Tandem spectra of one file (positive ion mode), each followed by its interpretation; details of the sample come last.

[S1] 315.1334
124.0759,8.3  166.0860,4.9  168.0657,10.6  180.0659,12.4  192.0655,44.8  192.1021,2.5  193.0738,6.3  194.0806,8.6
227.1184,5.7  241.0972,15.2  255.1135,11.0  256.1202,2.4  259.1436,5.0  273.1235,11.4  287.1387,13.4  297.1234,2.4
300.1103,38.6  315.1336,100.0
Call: Likely metal adduct ion. RT = 152 s

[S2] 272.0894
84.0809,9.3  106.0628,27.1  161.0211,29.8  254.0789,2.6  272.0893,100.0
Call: Ion C13H15NNaO4+, likely [M+Na]+ of C13H15NO4; structure open. RT = 154 s.
Possible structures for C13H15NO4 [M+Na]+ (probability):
  0.17 1-(3-hydroxybenzoyl)piperidine-2-carboxylic acid, O=C(O)C1CCCCN1C(=O)c1cccc(O)c1
  0.83 not listed
Peak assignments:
  84.0809 = C5H10N+
  106.0628 = C5H9NNa+
  161.0211 = C7H6NaO3+
  254.0789 = C13H13NNaO3+
  272.0893 = C13H15NNaO4+ (precursor)

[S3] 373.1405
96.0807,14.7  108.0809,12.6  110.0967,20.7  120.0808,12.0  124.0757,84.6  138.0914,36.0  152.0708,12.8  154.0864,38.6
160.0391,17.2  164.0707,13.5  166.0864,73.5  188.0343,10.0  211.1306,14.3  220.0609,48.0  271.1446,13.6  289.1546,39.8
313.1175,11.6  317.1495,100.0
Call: Likely metal adduct ion. RT = 156 s

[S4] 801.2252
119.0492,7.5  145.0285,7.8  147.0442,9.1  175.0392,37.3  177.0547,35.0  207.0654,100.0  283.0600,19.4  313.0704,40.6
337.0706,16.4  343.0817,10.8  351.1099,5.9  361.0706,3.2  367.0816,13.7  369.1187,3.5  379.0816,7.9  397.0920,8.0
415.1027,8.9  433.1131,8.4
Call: [M+H]+ of C38H40O19; a weak lead is 6'''-O-Sinapoylsaponarin, COc1cc(C=CC(=O)OCC2OC(Oc3cc4oc(-c5ccc(O)cc5)cc(=O)c4c(O)c3C3OC(CO)C(O)C(O)C3O)C(O)C(O)C2O)cc(OC)c1O or something close to it. Class: Flavonoids. RT = 157 s.
Possible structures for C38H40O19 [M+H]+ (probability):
  0.15 6'''-O-Sinapoylsaponarin, COc1cc(C=CC(=O)OCC2OC(Oc3cc4oc(-c5ccc(O)cc5)cc(=O)c4c(O)c3C3OC(CO)C(O)C(O)C3O)C(O)C(O)C2O)cc(OC)c1O
  0.09 2''-O-(6-sinapoylglucosyl)isovitexin, COc1cc(C=CC(=O)OCC2OC(OC3C(c4c(O)cc5oc(-c6ccc(O)cc6)cc(=O)c5c4O)OC(CO)C(O)C3O)C(O)C(O)C2O)cc(OC)c1O
  0.76 not listed
Peak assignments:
  119.0492 = C8H7O+
  145.0285 = C9H5O2+
  147.0442 = C9H7O2+
  175.0392 = C10H7O3+
  177.0547 = C10H9O3+
  207.0654 = C11H11O4+
  283.0600 = C16H11O5+
  313.0704 = C17H13O6+
  337.0706 = C19H13O6+
  343.0817 = C18H15O7+
  367.0816 = C20H15O7+
  379.0816 = C21H15O7+
  397.0920 = C21H17O8+
  415.1027 = C21H19O9+
  433.1131 = C21H21O10+

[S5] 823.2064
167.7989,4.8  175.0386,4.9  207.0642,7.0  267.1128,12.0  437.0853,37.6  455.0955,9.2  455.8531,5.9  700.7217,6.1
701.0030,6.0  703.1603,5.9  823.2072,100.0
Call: [M+Na]+ of C38H40O19; a weak lead is 6'''-O-Sinapoylsaponarin, COc1cc(C=CC(=O)OCC2OC(Oc3cc4oc(-c5ccc(O)cc5)cc(=O)c4c(O)c3C3OC(CO)C(O)C(O)C3O)C(O)C(O)C2O)cc(OC)c1O or something close to it. Class: Flavonoids. RT = 157 s.
Possible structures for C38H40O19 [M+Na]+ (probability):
  0.14 6'''-O-Sinapoylsaponarin, COc1cc(C=CC(=O)OCC2OC(Oc3cc4oc(-c5ccc(O)cc5)cc(=O)c4c(O)c3C3OC(CO)C(O)C(O)C3O)C(O)C(O)C2O)cc(OC)c1O
  0.13 2''-O-(6-sinapoylglucosyl)isovitexin, COc1cc(C=CC(=O)OCC2OC(OC3C(c4c(O)cc5oc(-c6ccc(O)cc6)cc(=O)c5c4O)OC(CO)C(O)C3O)C(O)C(O)C2O)cc(OC)c1O
  0.04 COc1cc(C=CC(=O)Oc2ccc(-c3cc(=O)c4c(O)c(C5OC(CO)C(O)C(O)C5OC5OC(CO)C(O)C(O)C5O)c(O)cc4o3)cc2)cc(OC)c1O
  0.69 not listed
Peak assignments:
  175.0386 = C10H7O3+
  455.0955 = C21H20NaO10+
  823.2072 = C38H40NaO19+ (precursor)

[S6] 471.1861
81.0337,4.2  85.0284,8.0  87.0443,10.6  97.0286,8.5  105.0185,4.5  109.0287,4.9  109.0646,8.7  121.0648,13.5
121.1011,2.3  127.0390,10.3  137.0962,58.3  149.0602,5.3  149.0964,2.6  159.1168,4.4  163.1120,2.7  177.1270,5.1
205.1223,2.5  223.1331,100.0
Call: Best ion formula, uncertain: C22H31O11+. RT = 158 s.
Peak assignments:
  81.0337 = C5H5O+
  85.0284 = C4H5O2+
  87.0443 = C4H7O2+
  97.0286 = C5H5O2+
  105.0185 = C3H5O4+
  109.0287 = C6H5O2+
  109.0646 = C7H9O+
  121.0648 = C8H9O+
  127.0390 = C6H7O3+
  137.0962 = C9H13O+
  149.0602 = C9H9O2+
  159.1168 = C12H15+
  177.1270 = C12H17O+
  223.1331 = C13H19O3+

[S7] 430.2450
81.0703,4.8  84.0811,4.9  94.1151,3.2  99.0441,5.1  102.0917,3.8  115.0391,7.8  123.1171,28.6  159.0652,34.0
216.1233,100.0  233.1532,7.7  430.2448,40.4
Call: Likely COC(=O)CCC(=O)OCCN1C(C)(C)CC(OC(=O)CCC(=O)OC)CC1(C)C (C21H35NO8, [M+H]+). Class: Carboxylic acids and derivatives. RT = 158 s.
Possible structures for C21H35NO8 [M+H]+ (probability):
  0.77 COC(=O)CCC(=O)OCCN1C(C)(C)CC(OC(=O)CCC(=O)OC)CC1(C)C
  0.23 not listed
Peak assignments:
  81.0703 = C6H9+
  84.0811 = C5H10N+ tetrahydropyridinium (piperidine type)
  99.0441 = C5H7O2+
  115.0391 = C5H7O3+
  123.1171 = C9H15+
  159.0652 = C7H11O4+
  216.1233 = C10H18NO4+
  233.1532 = C15H21O2+
  430.2448 = C21H36NO8+ (precursor)

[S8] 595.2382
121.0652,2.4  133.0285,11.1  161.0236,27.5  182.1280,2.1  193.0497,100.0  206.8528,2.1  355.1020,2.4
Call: Best ion formula, uncertain: C29H39O13+. RT = 159 s.
Peak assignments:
  133.0285 = C8H5O2+
  161.0236 = C9H5O3+
  193.0497 = C10H9O4+

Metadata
Sample origin: Cucumis melo
Instrument: Q Exactive
Sample metadata: material: leaf 4; treatment: uninoculated control
Dataset: bacterized plants
Repository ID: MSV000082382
